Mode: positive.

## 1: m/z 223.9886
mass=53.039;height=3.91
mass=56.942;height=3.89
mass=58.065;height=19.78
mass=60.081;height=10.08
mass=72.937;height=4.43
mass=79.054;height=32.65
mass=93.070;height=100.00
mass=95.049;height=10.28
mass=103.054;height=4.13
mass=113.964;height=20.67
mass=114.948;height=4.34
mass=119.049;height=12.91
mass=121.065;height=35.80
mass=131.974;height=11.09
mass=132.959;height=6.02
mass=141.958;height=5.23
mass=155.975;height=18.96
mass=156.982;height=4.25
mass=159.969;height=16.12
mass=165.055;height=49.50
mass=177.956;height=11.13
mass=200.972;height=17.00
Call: Formula: undetermined. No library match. Elutes at 240 s.

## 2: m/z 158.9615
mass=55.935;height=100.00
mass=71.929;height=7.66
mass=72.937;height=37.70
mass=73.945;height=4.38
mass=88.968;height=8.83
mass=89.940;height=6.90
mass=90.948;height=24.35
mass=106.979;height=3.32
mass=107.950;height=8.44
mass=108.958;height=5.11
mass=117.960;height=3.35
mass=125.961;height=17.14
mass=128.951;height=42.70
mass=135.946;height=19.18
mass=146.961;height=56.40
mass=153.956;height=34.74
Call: Reads as inorganic or metal-containing ion. Estimated probability 0.80. Elutes at 242 s.

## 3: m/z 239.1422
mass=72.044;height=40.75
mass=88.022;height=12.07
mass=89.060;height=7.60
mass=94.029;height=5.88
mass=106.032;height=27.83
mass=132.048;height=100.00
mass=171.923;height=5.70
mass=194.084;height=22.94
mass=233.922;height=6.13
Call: Precursor loses C2H7N to 194.084. By mass alone: 89.060 C4H9O2+. Formula candidates: C9H23N2O3S+ (score 0.18, explains 63%). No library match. Elutes at 243 s.

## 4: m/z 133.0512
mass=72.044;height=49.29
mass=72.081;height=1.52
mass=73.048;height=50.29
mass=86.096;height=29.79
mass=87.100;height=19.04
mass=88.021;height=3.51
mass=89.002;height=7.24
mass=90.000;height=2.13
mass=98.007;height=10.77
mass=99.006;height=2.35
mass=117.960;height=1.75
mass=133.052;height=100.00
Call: By mass alone: 72.044 C3H6NO+. Formula: undetermined. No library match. Elutes at 244 s.

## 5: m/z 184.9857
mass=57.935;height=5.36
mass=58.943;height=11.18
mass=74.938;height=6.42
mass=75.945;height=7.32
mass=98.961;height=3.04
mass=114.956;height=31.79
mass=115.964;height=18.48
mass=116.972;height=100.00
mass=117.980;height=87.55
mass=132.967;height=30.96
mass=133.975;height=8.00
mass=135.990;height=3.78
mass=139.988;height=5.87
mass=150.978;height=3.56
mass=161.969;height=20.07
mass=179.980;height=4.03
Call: Reads as inorganic or metal-containing ion. Estimated probability 0.80. Elutes at 245 s.

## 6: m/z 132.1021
mass=69.070;height=3.85
mass=72.044;height=23.72 [C3H6NO+]
mass=86.096;height=100.00 [C5H12N+]
mass=88.004;height=8.58
mass=89.002;height=4.39
mass=97.010;height=11.04
mass=98.007;height=6.34
mass=132.102;height=3.12 [precursor]
Call: [M+H]+ of C6H13NO2; a weak lead is Leucine, CC(C)CC(N)C(=O)O or something close to it. Estimated probability 0.68. Elutes at 247 s.
Possible structures for C6H13NO2 [M+H]+ (probability): Leucine, CC(C)CC(N)C(=O)O, p=0.68 | Isoleucine, CCC(C)C(N)C(=O)O, p=0.04 | not listed, p=0.28

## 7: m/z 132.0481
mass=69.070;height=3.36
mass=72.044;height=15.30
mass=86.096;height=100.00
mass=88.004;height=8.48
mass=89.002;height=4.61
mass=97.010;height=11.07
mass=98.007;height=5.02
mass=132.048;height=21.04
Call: By mass alone: 72.044 C3H6NO+. Formula: undetermined. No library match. Elutes at 248 s.

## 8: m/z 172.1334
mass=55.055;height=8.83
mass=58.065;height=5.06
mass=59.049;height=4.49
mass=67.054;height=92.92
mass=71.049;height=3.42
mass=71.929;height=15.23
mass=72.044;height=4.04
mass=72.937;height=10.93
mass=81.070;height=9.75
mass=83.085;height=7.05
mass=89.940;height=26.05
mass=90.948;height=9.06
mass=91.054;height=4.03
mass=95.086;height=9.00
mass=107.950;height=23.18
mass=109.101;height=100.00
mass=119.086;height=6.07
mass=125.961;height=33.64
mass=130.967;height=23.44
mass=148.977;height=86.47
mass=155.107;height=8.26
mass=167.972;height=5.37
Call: Ion C9H18NO2+, likely [M+NH4]+ of C9H14O2; structure open. Some main peaks are unassigned, so the spectrum may be mixed. Elutes at 250 s.

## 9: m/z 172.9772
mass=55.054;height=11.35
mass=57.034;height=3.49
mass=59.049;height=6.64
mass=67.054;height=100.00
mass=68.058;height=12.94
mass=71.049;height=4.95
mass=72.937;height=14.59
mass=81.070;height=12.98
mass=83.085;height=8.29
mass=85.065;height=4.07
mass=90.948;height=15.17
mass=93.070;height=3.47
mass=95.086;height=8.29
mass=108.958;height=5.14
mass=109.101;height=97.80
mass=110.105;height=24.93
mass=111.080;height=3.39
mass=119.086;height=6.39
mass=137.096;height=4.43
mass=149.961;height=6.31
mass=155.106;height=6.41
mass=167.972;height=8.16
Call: Reads as inorganic or metal-containing ion. This scan alone may not settle the call. Estimated probability 0.78. Elutes at 252 s.

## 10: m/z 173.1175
mass=55.054;height=12.45 [C4H7+]
mass=59.049;height=6.46 [C3H7O+]
mass=67.054;height=100.00 [C5H7+]
mass=68.058;height=28.74
mass=71.049;height=4.89 [C4H7O+]
mass=72.937;height=29.81
mass=81.070;height=12.29 [C6H9+]
mass=82.073;height=4.22
mass=83.086;height=8.44 [C6H11+]
mass=90.903;height=4.38
mass=90.948;height=30.98
mass=95.086;height=7.73 [C7H11+]
mass=96.089;height=4.17
mass=108.958;height=10.89
mass=109.101;height=88.18 [C8H13+]
mass=110.105;height=54.88
mass=149.941;height=7.08
mass=149.961;height=13.89
mass=155.107;height=5.64 [C9H15O2+]
mass=156.110;height=6.32
mass=167.972;height=14.81
mass=173.117;height=22.14 [precursor]
Call: Ion C9H17O3+, likely [M+H]+ of C9H16O3; structure open. Estimated probability 0.72. Elutes at 252 s.

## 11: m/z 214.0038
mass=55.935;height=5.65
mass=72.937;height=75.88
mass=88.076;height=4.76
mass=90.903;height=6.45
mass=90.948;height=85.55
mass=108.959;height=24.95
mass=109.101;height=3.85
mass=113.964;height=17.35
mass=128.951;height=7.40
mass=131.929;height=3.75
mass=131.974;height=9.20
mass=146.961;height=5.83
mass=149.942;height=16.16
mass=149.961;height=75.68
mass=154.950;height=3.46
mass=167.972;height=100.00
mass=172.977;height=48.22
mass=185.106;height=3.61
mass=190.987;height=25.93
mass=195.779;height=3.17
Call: Reads as inorganic or metal-containing ion. Estimated probability 0.80. Elutes at 253 s.

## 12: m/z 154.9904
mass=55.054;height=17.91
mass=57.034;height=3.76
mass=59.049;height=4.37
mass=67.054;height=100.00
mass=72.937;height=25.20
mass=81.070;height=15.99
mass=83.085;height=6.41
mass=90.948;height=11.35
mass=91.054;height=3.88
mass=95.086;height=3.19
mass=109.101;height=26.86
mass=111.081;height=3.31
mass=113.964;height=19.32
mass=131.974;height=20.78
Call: Likely iron adduct ion: FeC4H7N2O+. Estimated probability 0.94. Elutes at 254 s.

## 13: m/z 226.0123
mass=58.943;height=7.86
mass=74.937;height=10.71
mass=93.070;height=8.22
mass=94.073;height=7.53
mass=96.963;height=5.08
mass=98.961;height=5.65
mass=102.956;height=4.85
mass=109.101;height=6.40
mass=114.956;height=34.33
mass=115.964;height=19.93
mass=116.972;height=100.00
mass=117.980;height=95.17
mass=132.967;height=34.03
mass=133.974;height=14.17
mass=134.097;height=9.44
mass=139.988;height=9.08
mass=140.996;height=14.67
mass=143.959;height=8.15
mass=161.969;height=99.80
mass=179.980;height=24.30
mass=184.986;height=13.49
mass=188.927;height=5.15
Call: Reads as inorganic or metal-containing ion. Estimated probability 0.80. Elutes at 255 s.

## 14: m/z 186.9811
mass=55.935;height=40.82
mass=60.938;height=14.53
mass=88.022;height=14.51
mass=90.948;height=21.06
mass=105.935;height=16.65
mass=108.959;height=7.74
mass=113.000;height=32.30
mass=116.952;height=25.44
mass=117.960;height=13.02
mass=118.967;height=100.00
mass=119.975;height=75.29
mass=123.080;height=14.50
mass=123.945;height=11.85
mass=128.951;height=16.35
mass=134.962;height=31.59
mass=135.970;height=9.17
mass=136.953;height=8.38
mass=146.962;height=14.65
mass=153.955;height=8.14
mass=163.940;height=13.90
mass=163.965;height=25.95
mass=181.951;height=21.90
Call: Reads as inorganic or metal-containing ion. Estimated probability 0.80. Elutes at 256 s.

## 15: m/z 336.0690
mass=52.023;height=1.18
mass=139.017;height=1.75
mass=159.944;height=1.44
mass=254.096;height=37.60 [C19H12N+]
mass=254.123;height=2.23
mass=256.111;height=12.68 [C19H14N+]
mass=270.091;height=3.51 [C19H12NO+]
mass=272.108;height=2.41
mass=336.069;height=100.00 [precursor]
Call: Ion C19H14NO3S+, likely [M+H]+ of C19H13NO3S; structure open. Estimated probability 0.73. Elutes at 256 s.
Possible structures for C19H13NO3S [M+H]+ (probability): 2-phenanthridin-6-ylbenzenesulfonic acid, O=S(=O)(O)c1ccccc1-c1nc2ccccc2c2ccccc12, p=0.08 | 3-benzo[b]quinolizin-5-ium-11-ylbenzenesulfonic acid, O=S(=O)([O-])c1cccc(-c2c3ccccc3c[n+]3ccccc23)c1, p=0.04 | O=S(=O)(O)c1c2ccccc2c(-c2ccccn2)c2ccccc12 (in silico), p=0.03 | not listed, p=0.85

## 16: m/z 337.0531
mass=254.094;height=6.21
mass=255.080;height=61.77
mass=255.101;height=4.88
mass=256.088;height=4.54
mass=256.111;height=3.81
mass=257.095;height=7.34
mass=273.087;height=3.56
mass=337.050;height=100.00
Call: Precursor loses SO3 to 257.095. Formula candidates: C19H13O4S+ (score 0.71, explains 60%). If right, neutral C19H12O4S, [M+H]+. Under C19H13O4S+: assigned ions: 257.095 C19H13O+, 255.080 C19H11O+. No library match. Elutes at 258 s.

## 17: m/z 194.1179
mass=55.006;height=5.32
mass=58.065;height=33.06 [C3H8N+]
mass=72.044;height=71.53 [C3H6NO+]
mass=88.022;height=13.20
mass=106.032;height=12.45
mass=107.049;height=17.99 [C7H7O+]
mass=132.048;height=59.62
mass=135.044;height=95.61 [C8H7O2+]
mass=149.060;height=8.22 [C9H9O2+]
mass=194.118;height=100.00 [precursor]
Call: Ion C11H16NO2+, likely [M+H]+ of C11H15NO2; structure open. This scan alone may not settle the call. Estimated probability 0.75. Elutes at 259 s.
Possible structures for C11H15NO2 [M+H]+ (probability): 2-phenyl-2-(propylamino)acetic acid, CCCNC(C(=O)O)c1ccccc1, p=0.12 | not listed, p=0.88

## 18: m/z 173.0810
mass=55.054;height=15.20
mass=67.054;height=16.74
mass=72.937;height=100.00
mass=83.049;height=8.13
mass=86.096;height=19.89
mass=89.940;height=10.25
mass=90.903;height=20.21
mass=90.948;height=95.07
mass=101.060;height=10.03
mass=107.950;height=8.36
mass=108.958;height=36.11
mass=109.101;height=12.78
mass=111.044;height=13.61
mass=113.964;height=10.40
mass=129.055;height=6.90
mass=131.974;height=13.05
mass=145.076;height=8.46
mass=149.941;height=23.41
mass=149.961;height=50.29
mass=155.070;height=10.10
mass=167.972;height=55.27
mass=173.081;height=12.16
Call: Precursor loses H2O to 155.070. By mass alone: 155.070 C8H11O3+, 145.076 C9H9N2+, 129.055 C6H9O3+, 111.044 C6H7O2+, 101.060 C5H9O2+, 83.049 C5H7O+, 67.054 C5H7+, 55.054 C4H7+. Formula: undetermined. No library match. Elutes at 260 s.

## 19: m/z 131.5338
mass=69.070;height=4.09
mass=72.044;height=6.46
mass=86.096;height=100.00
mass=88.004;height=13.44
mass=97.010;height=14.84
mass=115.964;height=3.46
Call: Formula: undetermined. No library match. Elutes at 260 s.

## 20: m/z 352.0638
mass=270.092;height=33.62 [C19H12NO+]
mass=272.106;height=14.70
mass=288.101;height=2.91
mass=352.063;height=100.00 [precursor]
Call: Best ion formula, uncertain: C19H14NO4S+. Estimated probability 0.88. Elutes at 260 s.

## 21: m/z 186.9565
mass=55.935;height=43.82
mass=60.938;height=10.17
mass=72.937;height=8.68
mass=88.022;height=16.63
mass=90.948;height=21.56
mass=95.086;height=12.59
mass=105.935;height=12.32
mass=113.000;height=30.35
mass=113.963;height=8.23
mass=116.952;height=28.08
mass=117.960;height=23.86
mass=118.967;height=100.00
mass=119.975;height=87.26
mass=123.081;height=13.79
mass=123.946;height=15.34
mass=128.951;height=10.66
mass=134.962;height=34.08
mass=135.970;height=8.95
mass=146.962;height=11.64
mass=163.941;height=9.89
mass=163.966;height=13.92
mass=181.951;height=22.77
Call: Reads as inorganic or metal-containing ion. Estimated probability 0.80. Elutes at 260 s.

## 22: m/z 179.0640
mass=55.935;height=1.81
mass=57.913;height=0.97
mass=128.951;height=3.47
mass=136.021;height=10.61 [C7H6NS+]
mass=146.961;height=3.50
mass=164.040;height=14.53 [C8H8N2S+•]
mass=179.064;height=100.00 [precursor]
Call: Ion C9H11N2S+, likely [M+H]+ of C9H10N2S; structure open. Estimated probability 0.72. Elutes at 262 s.
Possible structures for C9H10N2S [M+H]+ (probability): N,N-dimethyl-1,3-benzothiazol-2-amine, CN(C)c1nc2ccccc2s1, p=0.50 | not listed, p=0.50

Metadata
Organism or sample type: Mus musculus
Mass spectrometer: Q Exactive
Study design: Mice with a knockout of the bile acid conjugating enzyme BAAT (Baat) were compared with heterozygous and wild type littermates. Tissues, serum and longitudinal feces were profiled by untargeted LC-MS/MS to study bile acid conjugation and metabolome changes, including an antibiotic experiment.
Material: gallbladder
Extract: 70% methanol
Title: BAAT knockout mouse metabolome
Tags: Mouse, bile acid, BAAT
